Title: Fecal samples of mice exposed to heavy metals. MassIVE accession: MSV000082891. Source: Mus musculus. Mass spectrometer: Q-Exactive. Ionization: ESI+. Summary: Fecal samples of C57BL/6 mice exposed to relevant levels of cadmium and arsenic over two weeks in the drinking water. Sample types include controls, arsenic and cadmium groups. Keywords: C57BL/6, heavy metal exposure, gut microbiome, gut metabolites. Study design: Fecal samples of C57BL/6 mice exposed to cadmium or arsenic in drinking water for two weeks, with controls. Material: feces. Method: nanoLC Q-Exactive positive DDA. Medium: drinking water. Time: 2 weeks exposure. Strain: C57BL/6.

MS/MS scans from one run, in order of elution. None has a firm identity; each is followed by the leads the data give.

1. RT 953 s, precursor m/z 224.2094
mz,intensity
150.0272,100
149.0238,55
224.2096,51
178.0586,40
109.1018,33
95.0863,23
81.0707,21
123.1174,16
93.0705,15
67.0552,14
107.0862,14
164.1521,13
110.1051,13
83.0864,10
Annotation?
Ion formula C15H27O+; adduct and structure open. The selected precursor is its M+1 isotope peak.

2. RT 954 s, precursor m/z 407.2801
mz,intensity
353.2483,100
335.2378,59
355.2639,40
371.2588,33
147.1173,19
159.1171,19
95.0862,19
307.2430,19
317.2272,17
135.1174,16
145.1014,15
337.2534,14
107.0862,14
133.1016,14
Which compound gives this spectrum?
Likely formula C24H38O5 ([M+H]+, ion C24H39O5+).
Fragment ions: 95.0862 C7H11+; 107.0862 C8H11+; 133.1016 C10H13+; 135.1174 C10H15+; 145.1014 C11H13+; 147.1173 C11H15+; 159.1171 C12H15+; 307.2430 C23H31+; 317.2272 C24H29+ (loss of H10O5); 335.2378 C24H31O+ (loss of H8O4); 353.2483 C24H33O2+ (loss of 3 H2O); 371.2588 C24H35O3+ (loss of 2 H2O)
Possible structures for C24H38O5 [M+H]+ (probability): 0.18 3-Dehydrocholic acid, CC(CCC(=O)O)C1CCC2C3C(O)CC4CC(=O)CCC4(C)C3CC(O)C12C; 0.08 6alpha,7alpha-Dihydroxy-3-oxo-5beta-cholan-24-oic Acid, CC(CCC(=O)O)C1CCC2C3C(O)C(O)C4CC(=O)CCC4(C)C3CCC12C; 0.04 CC(CCC(=O)O)C1CCC2C3C(O)CC4CC(O)CCC4(C)C3C(=O)CC12C; 0.03 CC(CCC(=O)O)C1CC(=O)C2C3CCC4CC(O)CCC4(C)C3CC(O)C12C; 0.67 something else

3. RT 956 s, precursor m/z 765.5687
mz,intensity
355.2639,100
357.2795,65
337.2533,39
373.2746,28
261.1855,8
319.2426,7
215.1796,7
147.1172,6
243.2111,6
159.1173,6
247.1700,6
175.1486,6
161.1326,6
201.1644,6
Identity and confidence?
Best ion formula, uncertain: C48H77O7+. Another ion of the same compound would help confirm this.
Fragment ions: 147.1172 C11H15+; 159.1173 C12H15+; 161.1326 C12H17+; 175.1486 C13H19+; 201.1644 C15H21+; 215.1796 C16H23+; 243.2111 C18H27+; 247.1700 C16H23O2+; 261.1855 C17H25O2+; 319.2426 C24H31+; 337.2533 C24H33O+; 355.2639 C24H35O2+; 357.2795 C24H37O2+; 373.2746 C24H37O3+

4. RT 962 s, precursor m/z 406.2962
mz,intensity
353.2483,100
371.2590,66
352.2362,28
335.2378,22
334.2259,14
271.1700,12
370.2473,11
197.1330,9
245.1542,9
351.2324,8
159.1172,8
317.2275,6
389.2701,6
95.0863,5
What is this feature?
[M+NH4]+ of C24H36O4; a weak lead is 3,12-Diketocholanic acid, CC(CCC(=O)O)C1CCC2C3CCC4CC(=O)CCC4(C)C3CC(=O)C12C or something close to it. Class: Steroids and steroid derivatives.
Fragment ions: 95.0863 C7H11+; 159.1172 C12H15+; 197.1330 C15H17+; 245.1542 C16H21O2+; 317.2275 C24H29+ (loss of H11NO4); 335.2378 C24H31O+ (loss of H9NO3); 353.2483 C24H33O2+ (loss of 2 H2O + NH3); 371.2590 C24H35O3+ (loss of H2O + NH3); 389.2701 C24H37O4+ (loss of NH3)
Possible structures for C24H36O4 [M+NH4]+ (probability): 0.37 3,12-Diketocholanic acid, CC(CCC(=O)O)C1CCC2C3CCC4CC(=O)CCC4(C)C3CC(=O)C12C; 0.11 3,7-Diketocholanic acid, CC(CCC(=O)O)C1CCC2C3C(=O)CC4CC(=O)CCC4(C)C3CCC12C; 0.05 3,6-Diketocholanic acid, CC(CCC(=O)O)C1CCC2C3CC(=O)C4CC(=O)CCC4(C)C3CCC12C; 0.05 3beta-Hydroxy-19-oxochol-5-en-24-oic Acid, CC(CCC(=O)O)C1CCC2C3CC=C4CC(O)CCC4(C=O)C3CCC12C; 0.04 7,12-Dioxo-5beta-cholan-24-oic acid, CC(CCC(=O)O)C1CCC2C3C(=O)CC4CCCCC4(C)C3CC(=O)C12C; 0.38 something else

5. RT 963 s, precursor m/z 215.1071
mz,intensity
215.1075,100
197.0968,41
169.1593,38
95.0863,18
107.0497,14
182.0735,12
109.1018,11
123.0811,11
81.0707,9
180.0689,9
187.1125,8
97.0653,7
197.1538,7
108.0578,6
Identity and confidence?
Likely formula C14H14O2 ([M+H]+, ion C14H15O2+).
Fragment ions: 81.0707 C6H9+; 95.0863 C7H11+; 97.0653 C6H9O+; 107.0497 C7H7O+; 108.0578 C7H8O+•; 123.0811 C8H11O+ (loss of C6H4O); 182.0735 C13H10O+•; 187.1125 C13H15O+ (loss of CO); 197.0968 C14H13O+ (loss of H2O); 215.1075 C14H15O2+ (precursor)

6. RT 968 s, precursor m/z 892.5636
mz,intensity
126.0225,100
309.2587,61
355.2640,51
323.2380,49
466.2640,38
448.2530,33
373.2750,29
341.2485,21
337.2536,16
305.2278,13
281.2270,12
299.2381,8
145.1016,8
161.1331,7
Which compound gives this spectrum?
Fragments with one fitting formula: 161.1331 C12H17+, 145.1016 C11H13+.

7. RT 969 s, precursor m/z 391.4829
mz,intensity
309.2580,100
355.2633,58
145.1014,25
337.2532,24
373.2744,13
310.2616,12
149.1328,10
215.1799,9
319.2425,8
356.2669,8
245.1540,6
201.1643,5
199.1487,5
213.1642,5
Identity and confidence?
Fragments with one fitting formula: 149.1328 C11H17+, 145.1014 C11H13+.

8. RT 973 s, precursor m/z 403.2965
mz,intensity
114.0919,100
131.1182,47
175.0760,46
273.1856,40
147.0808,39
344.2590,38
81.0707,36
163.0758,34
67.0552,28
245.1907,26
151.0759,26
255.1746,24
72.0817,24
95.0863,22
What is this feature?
Formula candidates: C24H39N2O3+, score 0.82. The first would be C24H38N2O3 as [M+H]+. If C24H39N2O3+: main product ions: 344.2590 C22H34NO2+, 273.1856 C18H25O2+, 255.1746 C18H23O+, 245.1907 C17H25O+, 175.0760 C11H11O2+, 163.0758 C10H11O2+, 151.0759 C9H11O2+, 147.0808 C10H11O+, 131.1182 C6H15N2O+, 114.0919 C6H12NO+, 95.0863 C7H11+, 81.0707 C6H9+, 72.0817 C4H10N+, 67.0552 C5H7+.

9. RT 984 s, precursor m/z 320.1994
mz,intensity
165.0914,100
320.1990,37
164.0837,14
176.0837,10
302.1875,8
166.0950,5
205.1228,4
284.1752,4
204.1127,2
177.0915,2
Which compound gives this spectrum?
Formula candidates: C15H31NO4P+, score 0.88. The first would be C15H30NO4P as [M+H]+.

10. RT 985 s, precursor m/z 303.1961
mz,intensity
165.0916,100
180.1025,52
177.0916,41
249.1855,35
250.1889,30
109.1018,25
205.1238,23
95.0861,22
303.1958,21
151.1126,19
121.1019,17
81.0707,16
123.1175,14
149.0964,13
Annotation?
Likely formula C19H26O3 ([M+H]+, ion C19H27O3+).
Fragment ions: 81.0707 C6H9+; 95.0861 C7H11+; 109.1018 C8H13+; 121.1019 C9H13+; 123.1175 C9H15+; 149.0964 C10H13O+; 151.1126 C10H15O+; 165.0916 C10H13O2+; 177.0916 C11H13O2+; 205.1238 C13H17O2+ (loss of C6H10O); 249.1855 C16H25O2+ (loss of C3H2O); 303.1958 C19H27O3+ (precursor)

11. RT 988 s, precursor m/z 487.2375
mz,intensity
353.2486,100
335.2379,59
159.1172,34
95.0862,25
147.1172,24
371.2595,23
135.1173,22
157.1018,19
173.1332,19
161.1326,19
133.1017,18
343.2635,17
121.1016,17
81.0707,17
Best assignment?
Likely formula C24H38O8S ([M+H]+, ion C24H39O8S+). Class: Steroids and steroid derivatives.
Fragment ions: 81.0707 C6H9+; 95.0862 C7H11+; 121.1016 C9H13+; 133.1017 C10H13+; 135.1173 C10H15+; 147.1172 C11H15+; 157.1018 C12H13+; 159.1172 C12H15+; 161.1326 C12H17+; 173.1332 C13H17+; 343.2635 C23H35O2+
Possible structures for C24H38O8S [M+H]+ (probability): 0.06 CC(CCC(=O)O)C1CCC2C3C(=O)C(O)C4CC(OS(=O)(=O)O)CCC4(C)C3CCC12C (in silico); 0.04 CC(CCC(=O)O)C1CCC2C3C(=O)C(OS(=O)(=O)O)C4CC(O)CCC4(C)C3CCC12C (in silico); 0.90 something else

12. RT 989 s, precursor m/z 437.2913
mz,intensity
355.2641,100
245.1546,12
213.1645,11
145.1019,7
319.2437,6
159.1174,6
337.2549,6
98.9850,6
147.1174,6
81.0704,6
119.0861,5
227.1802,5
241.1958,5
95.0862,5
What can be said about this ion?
Likely formula C25H40O6 ([M+H]+, ion C25H41O6+).
Fragment ions: 81.0704 C6H9+; 95.0862 C7H11+; 119.0861 C9H11+; 145.1019 C11H13+; 147.1174 C11H15+; 159.1174 C12H15+; 213.1645 C16H21+; 227.1802 C17H23+; 241.1958 C18H25+; 245.1546 C16H21O2+; 319.2437 C24H31+; 337.2549 C24H33O+; 355.2641 C24H35O2+ (loss of CH6O4)

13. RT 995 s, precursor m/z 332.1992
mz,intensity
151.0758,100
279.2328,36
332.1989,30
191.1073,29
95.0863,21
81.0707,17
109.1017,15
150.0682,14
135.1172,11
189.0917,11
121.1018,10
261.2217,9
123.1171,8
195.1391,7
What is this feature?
Fragments with one fitting formula: 135.1172 C10H15+, 123.1171 C9H15+, 121.1018 C9H13+, 109.1017 C8H13+, 95.0863 C7H11+, 81.0707 C6H9+.

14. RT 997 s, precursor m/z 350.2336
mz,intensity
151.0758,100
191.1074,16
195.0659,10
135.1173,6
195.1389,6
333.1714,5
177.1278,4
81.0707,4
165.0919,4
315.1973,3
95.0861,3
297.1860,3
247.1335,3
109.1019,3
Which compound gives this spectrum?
[M+NH4]+ of C20H28O4; a weak lead is 7'-carboxy-gamma-tocotrienol, CC(=CCCC1(C)CCc2cc(O)c(C)c(C)c2O1)CCC(=O)O or something close to it.
Fragment ions: 135.1173 C10H15+; 151.0758 C9H11O2+; 177.1278 C12H17O+; 191.1074 C12H15O2+; 195.0659 C10H11O4+; 195.1389 C12H19O2+
Possible structures for C20H28O4 [M+NH4]+ (probability): 0.24 7'-carboxy-gamma-tocotrienol, CC(=CCCC1(C)CCc2cc(O)c(C)c(C)c2O1)CCC(=O)O; 0.76 something else

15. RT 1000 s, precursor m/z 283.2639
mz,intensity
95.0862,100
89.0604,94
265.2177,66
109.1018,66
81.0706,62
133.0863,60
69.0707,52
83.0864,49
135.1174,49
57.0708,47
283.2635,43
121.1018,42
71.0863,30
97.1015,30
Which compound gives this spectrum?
Likely formula C18H34O2 ([M+H]+, ion C18H35O2+).
Fragment ions: 57.0708 C4H9+; 69.0707 C5H9+; 71.0863 C5H11+; 81.0706 C6H9+; 83.0864 C6H11+; 95.0862 C7H11+; 97.1015 C7H13+; 109.1018 C8H13+; 121.1018 C9H13+; 135.1174 C10H15+; 283.2635 C18H35O2+ (precursor)

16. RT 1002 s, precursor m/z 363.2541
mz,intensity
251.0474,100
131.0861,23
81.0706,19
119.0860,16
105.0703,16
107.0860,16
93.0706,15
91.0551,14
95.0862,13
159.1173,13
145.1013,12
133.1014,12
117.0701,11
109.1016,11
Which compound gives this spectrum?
Likely formula C22H34O4 ([M+H]+, ion C22H35O4+).
Fragment ions: 81.0706 C6H9+; 91.0551 C7H7+; 93.0706 C7H9+; 95.0862 C7H11+; 105.0703 C8H9+; 107.0860 C8H11+; 109.1016 C8H13+; 117.0701 C9H9+; 119.0860 C9H11+; 131.0861 C10H11+; 133.1014 C10H13+; 145.1013 C11H13+; 159.1173 C12H15+

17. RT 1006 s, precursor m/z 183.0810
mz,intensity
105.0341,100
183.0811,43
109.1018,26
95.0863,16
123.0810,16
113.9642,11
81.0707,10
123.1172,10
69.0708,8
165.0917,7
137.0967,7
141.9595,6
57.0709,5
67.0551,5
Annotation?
[M+H]+ of C13H10O, probably Benzophenone, O=C(c1ccccc1)c1ccccc1.
Fragment ions: 67.0551 C5H7+; 105.0341 C7H5O+ benzoyl; 183.0811 C13H11O+ (precursor)
Possible structures for C13H10O [M+H]+ (probability): 0.71 Benzophenone, O=C(c1ccccc1)c1ccccc1; 0.29 something else

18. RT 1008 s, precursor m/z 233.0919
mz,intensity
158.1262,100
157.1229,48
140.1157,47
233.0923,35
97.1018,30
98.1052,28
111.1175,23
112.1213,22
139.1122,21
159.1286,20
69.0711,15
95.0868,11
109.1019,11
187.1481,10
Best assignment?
Fragments with one fitting formula: 109.1019 C8H13+, 97.1018 C7H13+, 95.0868 C7H11+.

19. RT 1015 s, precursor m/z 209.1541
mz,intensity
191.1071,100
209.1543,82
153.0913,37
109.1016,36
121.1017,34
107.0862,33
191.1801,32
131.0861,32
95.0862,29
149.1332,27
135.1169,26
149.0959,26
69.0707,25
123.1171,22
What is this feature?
Ion formula C13H21O2+; adduct and structure open.
Fragment ions: 69.0707 C5H9+; 95.0862 C7H11+; 107.0862 C8H11+; 109.1016 C8H13+; 121.1017 C9H13+ (loss of C4H8O2); 123.1171 C9H15+ (loss of C4H6O2); 131.0861 C10H11+ (loss of C3H10O2); 135.1169 C10H15+ (loss of C3H6O2); 149.0959 C10H13O+ (loss of C3H8O); 149.1332 C11H17+ (loss of C2H4O2); 153.0913 C9H13O2+ (loss of C4H8); 209.1543 C13H21O2+ (precursor)

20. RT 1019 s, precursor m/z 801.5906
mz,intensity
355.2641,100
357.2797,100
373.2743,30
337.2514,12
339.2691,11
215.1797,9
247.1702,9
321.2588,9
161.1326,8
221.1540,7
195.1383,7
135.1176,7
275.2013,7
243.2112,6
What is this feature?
Fragments with one fitting formula: 161.1326 C12H17+, 135.1176 C10H15+.

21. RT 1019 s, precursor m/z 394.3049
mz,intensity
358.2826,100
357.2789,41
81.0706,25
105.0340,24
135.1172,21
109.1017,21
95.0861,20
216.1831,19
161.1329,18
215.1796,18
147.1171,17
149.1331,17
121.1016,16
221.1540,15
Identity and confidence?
Fragments with one fitting formula: 161.1329 C12H17+, 149.1331 C11H17+, 147.1171 C11H15+, 135.1172 C10H15+, 121.1016 C9H13+, 109.1017 C8H13+, 95.0861 C7H11+, 81.0706 C6H9+.

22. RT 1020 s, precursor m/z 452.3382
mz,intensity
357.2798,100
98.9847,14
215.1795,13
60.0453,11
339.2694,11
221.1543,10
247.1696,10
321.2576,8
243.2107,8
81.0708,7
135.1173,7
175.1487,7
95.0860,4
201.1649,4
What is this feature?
[M+NH4]+ of C26H42O5; a weak lead is CC(=O)OC1CCC2(C)C(CCC3C2CC(O)C2(C)C(C(C)CCC(=O)O)CCC32)C1 or something close to it.
Fragment ions: 81.0708 C6H9+; 95.0860 C7H11+; 135.1173 C10H15+; 175.1487 C13H19+; 201.1649 C15H21+; 215.1795 C16H23+; 221.1543 C14H21O2+; 247.1696 C16H23O2+; 339.2694 C24H35O+; 357.2798 C24H37O2+ (loss of C2H9NO3)
Possible structures for C26H42O5 [M+NH4]+ (probability): 0.11 CC(=O)OC1CC2CC(O)CCC2(C)C2CCC3(C)C(C(C)CCC(=O)O)CCC3C12; 0.10 CC(=O)OC1CCC2(C)C(CCC3C2CC(O)C2(C)C(C(C)CCC(=O)O)CCC32)C1; 0.09 CC(=O)OC1CCC2(C)C(C1)CC(O)C1C2CCC2(C)C(C(C)CCC(=O)O)CCC12; 0.05 CC(=O)OC1CC2C(CCC3CC(O)CCC32C)C2CCC(C(C)CCC(=O)O)C12C; 0.65 something else

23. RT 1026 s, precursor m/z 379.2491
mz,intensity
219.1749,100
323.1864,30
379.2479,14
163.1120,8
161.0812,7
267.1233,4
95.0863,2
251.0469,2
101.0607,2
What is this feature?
Best ion formula, uncertain: C22H35O5+.
Fragment ions: 161.0812 C7H13O4+; 163.1120 C11H15O+; 219.1749 C15H23O+; 267.1233 C14H19O5+; 323.1864 C18H27O5+ (loss of C4H8); 379.2479 C22H35O5+ (precursor)
Possible structures for C22H36O6 [M+H-H2O]+ (probability): 0.30 CC(C)(C)c1cc(CCC(=O)OCC(CO)(CO)CO)cc(C(C)(C)C)c1O; 0.70 something else

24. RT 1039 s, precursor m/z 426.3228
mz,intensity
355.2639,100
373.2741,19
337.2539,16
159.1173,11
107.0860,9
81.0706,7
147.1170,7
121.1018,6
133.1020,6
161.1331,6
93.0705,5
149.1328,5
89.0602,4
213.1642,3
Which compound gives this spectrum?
[M+NH4]+ of C24H40O5, probably Muricholic acid, CC(CCC(=O)O)C1CCC2C3C(O)C(O)C4CC(O)CCC4(C)C3CCC12C.
Fragment ions: 81.0706 C6H9+; 93.0705 C7H9+; 107.0860 C8H11+; 121.1018 C9H13+; 133.1020 C10H13+; 147.1170 C11H15+; 149.1328 C11H17+; 159.1173 C12H15+; 161.1331 C12H17+; 337.2539 C24H33O+ (loss of H11NO4); 355.2639 C24H35O2+ (loss of H9NO3); 373.2741 C24H37O3+ (loss of 2 H2O + NH3)
Possible structures for C24H40O5 [M+NH4]+ (probability): 0.71 Muricholic acid, CC(CCC(=O)O)C1CCC2C3C(O)C(O)C4CC(O)CCC4(C)C3CCC12C; 0.05 CC(CCC(=O)O)C1CCC2C3C(O)CC4CC(O)CCC4(C)C3C(O)CC12C; 0.24 something else

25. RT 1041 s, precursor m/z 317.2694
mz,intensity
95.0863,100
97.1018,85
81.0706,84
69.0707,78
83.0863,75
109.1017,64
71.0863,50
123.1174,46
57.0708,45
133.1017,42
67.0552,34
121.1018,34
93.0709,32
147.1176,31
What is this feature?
[M+H]+ of C18H36O4; probably 9,10-Dihydroxystearic acid, CCCCCCCCC(O)C(O)CCCCCCCC(=O)O or a near isomer.
Fragment ions: 57.0708 C4H9+; 67.0552 C5H7+; 69.0707 C5H9+; 71.0863 C5H11+; 81.0706 C6H9+; 83.0863 C6H11+; 93.0709 C7H9+; 95.0863 C7H11+; 97.1018 C7H13+; 109.1017 C8H13+; 121.1018 C9H13+; 123.1174 C9H15+; 133.1017 C10H13+; 147.1176 C11H15+

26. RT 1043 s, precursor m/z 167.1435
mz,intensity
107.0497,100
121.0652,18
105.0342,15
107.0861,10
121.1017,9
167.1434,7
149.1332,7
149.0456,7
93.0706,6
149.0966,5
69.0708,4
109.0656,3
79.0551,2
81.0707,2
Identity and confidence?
Likely formula C11H18O ([M+H]+, ion C11H19O+). Some main peaks are unassigned, so the spectrum may be mixed.

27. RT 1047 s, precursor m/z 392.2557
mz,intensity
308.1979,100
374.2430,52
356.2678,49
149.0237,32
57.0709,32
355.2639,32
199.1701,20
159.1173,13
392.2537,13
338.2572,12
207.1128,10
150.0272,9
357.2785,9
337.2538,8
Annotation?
Fragments with one fitting formula: 159.1173 C12H15+, 57.0709 C4H9+.

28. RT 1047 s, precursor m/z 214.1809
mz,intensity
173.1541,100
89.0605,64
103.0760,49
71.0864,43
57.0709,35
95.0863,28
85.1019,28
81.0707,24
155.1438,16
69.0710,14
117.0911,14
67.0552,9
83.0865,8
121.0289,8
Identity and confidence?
Best ion formula, uncertain: C12H24NO2+.
Fragment ions: 57.0709 C4H9+; 67.0552 C5H7+; 69.0710 C5H9+; 71.0864 C5H11+; 81.0707 C6H9+; 83.0865 C6H11+; 85.1019 C6H13+; 95.0863 C7H11+; 103.0760 C5H11O2+; 117.0911 C6H13O2+ (loss of C6H11N); 155.1438 C10H19O+ (loss of C2H5NO); 173.1541 C10H21O2+ (loss of C2H3N)

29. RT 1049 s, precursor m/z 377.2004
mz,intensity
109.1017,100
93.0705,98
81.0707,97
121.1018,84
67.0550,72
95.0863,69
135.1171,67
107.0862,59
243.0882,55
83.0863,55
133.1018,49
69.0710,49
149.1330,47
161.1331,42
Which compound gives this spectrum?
Fragments with one fitting formula: 161.1331 C12H17+, 149.1330 C11H17+, 135.1171 C10H15+, 133.1018 C10H13+, 121.1018 C9H13+, 109.1017 C8H13+, 107.0862 C8H11+, 95.0863 C7H11+, 93.0705 C7H9+, 83.0863 C6H11+, 81.0707 C6H9+, 69.0710 C5H9+, 67.0550 C5H7+. Formula candidates: C18H33O6S+, score 0.21.
